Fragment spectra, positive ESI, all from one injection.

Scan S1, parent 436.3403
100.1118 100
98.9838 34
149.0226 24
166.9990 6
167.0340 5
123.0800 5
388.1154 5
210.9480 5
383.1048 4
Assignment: Tentative composition C26H46NO4+. This ion alone may not settle the call. Estimated probability 0.63. Retention 42.0 min.
Peak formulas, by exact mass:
123.0800 C8H11O+
149.0226 C8H5O3+
167.0340 C8H7O4+

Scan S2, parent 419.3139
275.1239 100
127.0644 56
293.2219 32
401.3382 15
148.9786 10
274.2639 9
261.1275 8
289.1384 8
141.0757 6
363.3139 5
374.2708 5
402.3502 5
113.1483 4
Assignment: Composition C26H43O4+; not identified further. This scan alone may not settle the call. Some main peaks are unassigned, so the spectrum may be mixed. Retention 42.1 min.

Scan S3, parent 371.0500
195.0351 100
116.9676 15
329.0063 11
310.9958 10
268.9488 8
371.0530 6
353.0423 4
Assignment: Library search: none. Ranked ion formulas (unconfirmed): C15H16FN2O4S2+ 0.36. Retention 45.4 min.

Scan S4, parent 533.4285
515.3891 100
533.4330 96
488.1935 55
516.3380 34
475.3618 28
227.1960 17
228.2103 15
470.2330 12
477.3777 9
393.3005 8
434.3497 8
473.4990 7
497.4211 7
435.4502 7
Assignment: Tentative composition C32H57N2O4+. This scan alone may not settle the call. Retention 46.1 min.

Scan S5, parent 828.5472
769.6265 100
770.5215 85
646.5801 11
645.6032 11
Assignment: Composition C46H80NNaO8P+; not identified further. Likely class: Glycerophospholipids. This scan alone may not settle the call. Estimated probability 0.97. Retention 48.5 min.

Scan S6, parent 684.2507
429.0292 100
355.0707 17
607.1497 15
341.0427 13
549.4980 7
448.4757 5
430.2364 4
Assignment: Reads as siloxane background ion. This scan alone may not settle the call. Estimated probability 0.93. Retention 49.4 min.

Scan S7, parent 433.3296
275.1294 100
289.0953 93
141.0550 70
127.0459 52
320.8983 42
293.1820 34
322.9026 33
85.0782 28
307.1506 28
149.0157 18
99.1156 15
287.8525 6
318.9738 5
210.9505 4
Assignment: Tentative composition C27H45O4+. Some main peaks are unassigned, so the spectrum may be mixed. Retention 50.9 min.

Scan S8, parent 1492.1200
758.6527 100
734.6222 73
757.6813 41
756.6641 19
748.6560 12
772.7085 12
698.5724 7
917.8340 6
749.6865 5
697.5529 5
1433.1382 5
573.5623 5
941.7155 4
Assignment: Tentative composition C82H161N2O16P2+. This ion alone may not settle the call. Some main peaks are unassigned, so the spectrum may be mixed. Retention 52.9 min.

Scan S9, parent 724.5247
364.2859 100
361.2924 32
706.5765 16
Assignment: Composition C41H75NO7P+; not identified further. This scan alone may not settle the call. Retention 52.9 min.

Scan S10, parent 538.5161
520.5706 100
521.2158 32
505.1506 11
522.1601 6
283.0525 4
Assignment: Tentative composition C34H68NO3+. Some main peaks are unassigned, so the spectrum may be mixed. Retention 53.0 min.

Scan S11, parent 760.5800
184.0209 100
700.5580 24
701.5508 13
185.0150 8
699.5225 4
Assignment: Composition C42H83NO8P+; not identified further. This ion alone may not settle the call. Retention 53.0 min.

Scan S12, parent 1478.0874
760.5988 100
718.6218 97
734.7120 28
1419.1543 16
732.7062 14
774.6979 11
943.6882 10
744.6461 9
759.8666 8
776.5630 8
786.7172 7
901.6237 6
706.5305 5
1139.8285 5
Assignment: Tentative composition C82H156N2NaO14P2+. This ion alone may not settle the call. Some main peaks are unassigned, so the spectrum may be mixed. Retention 55.8 min.

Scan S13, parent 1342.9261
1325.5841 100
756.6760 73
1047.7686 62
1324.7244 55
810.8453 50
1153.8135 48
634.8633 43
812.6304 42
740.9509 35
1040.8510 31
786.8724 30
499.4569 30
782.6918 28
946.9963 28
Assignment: Tentative composition C84H130NO8P2+. This ion alone may not settle the call. Some main peaks are unassigned, so the spectrum may be mixed. Retention 56.1 min.

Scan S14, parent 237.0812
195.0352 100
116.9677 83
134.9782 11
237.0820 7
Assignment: Likely calcium adduct ion: CaC8H21O3S+. Estimated probability 0.93. Retention 56.2 min.

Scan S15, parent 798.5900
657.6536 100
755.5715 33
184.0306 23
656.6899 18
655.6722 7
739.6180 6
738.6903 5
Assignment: Tentative composition C45H83NO8P+. What was isolated is the M+2 isotope of that ion. Retention 56.6 min.

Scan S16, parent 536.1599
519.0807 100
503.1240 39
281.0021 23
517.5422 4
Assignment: Reads as siloxane background ion. This scan alone may not settle the call. Estimated probability 0.93. Retention 56.7 min.

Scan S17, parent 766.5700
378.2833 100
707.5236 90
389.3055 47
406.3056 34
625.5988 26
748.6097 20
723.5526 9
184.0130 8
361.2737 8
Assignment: Tentative composition C44H81NO7P+. This scan alone may not settle the call. Estimated probability 0.71. Retention 57.2 min.
Peak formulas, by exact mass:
361.2737 C23H37O3+
389.3055 C25H41O3+
406.3056 C21H45NO4P+
707.5236 C41H74NO6P+•

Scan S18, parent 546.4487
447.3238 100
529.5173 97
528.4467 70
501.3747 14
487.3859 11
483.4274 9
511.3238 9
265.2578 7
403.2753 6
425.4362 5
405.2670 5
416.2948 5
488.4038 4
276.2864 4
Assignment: Tentative composition C34H60NO4+. Some main peaks are unassigned, so the spectrum may be mixed. Retention 57.9 min.

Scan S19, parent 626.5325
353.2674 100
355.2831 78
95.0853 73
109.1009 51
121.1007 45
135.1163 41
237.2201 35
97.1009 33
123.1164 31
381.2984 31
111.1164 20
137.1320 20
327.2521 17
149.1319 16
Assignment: Tentative composition C37H72NO6+. Retention 58.1 min.
Peak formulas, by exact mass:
95.0853 C7H11+
97.1009 C7H13+
109.1009 C8H13+
111.1164 C8H15+
121.1007 C9H13+
123.1164 C9H15+
135.1163 C10H15+
137.1320 C10H17+
149.1319 C11H17+
237.2201 C16H29O+
327.2521 C19H35O4+
353.2674 C21H37O4+
355.2831 C21H39O4+
381.2984 C23H41O4+

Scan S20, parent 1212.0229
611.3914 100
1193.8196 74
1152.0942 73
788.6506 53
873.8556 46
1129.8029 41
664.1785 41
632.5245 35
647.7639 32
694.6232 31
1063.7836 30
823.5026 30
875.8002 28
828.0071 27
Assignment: Tentative composition C74H140NaO10+. This ion alone may not settle the call. Retention 58.8 min.

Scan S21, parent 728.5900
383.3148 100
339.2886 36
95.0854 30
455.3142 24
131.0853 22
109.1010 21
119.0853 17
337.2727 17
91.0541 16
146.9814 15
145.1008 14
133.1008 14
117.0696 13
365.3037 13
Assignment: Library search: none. Formula: undetermined. By mass alone: 145.1008 C11H13+, 133.1008 C10H13+, 131.0853 C10H11+, 119.0853 C9H11+, 117.0696 C9H9+, 109.1010 C8H13+, 95.0854 C7H11+, 91.0541 C7H7+. Retention 60.2 min.

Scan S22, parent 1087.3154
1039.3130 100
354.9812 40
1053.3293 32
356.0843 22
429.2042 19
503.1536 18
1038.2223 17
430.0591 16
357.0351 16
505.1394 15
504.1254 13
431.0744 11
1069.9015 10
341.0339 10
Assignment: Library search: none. Formula: undetermined. Mass differences fit H2S to 1053.3293, CH4S to 1039.3130. Retention 60.4 min.

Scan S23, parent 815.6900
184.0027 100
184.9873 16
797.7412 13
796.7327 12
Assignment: Tentative composition C47H96N2O6P+. Retention 60.5 min.

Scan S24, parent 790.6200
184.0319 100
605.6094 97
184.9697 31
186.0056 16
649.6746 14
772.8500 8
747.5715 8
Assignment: Tentative composition C44H87NO8P+. What was isolated is the M+2 isotope of that ion. Retention 60.7 min.

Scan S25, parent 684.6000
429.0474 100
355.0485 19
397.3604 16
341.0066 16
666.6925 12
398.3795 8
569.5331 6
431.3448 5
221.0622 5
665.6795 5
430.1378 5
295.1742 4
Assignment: Reads as siloxane background ion. This scan alone may not settle the call. Estimated probability 0.93. Retention 61.0 min.

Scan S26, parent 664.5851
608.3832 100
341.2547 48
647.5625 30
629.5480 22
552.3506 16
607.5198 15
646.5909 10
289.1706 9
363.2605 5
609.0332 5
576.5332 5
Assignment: Tentative composition C41H78NO5+. Some main peaks are unassigned, so the spectrum may be mixed. Retention 61.2 min.

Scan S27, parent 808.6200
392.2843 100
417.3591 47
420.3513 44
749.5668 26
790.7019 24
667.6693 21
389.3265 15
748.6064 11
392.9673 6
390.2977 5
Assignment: Tentative composition C47H87NO7P+. This scan alone may not settle the call. Estimated probability 0.50. Retention 61.2 min.
Peak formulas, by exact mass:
390.2977 C24H40NO3+
417.3591 C27H47NO2+•
749.5668 C44H80NO6P+•

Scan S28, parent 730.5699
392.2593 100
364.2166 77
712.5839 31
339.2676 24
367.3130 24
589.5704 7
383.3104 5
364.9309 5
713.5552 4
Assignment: Tentative composition C41H81NO7P+. Retention 61.9 min.

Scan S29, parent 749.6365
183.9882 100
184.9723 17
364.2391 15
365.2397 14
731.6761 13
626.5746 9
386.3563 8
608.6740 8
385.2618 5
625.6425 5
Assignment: Tentative composition C45H85N2O6+. This ion alone may not settle the call. Retention 63.4 min.

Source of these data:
Organism or sample type: Mus musculus
Acquired on: LTQ Orbitrap Velos
Material: lung
Method: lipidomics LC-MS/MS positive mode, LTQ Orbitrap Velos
Time: 1 days
Title: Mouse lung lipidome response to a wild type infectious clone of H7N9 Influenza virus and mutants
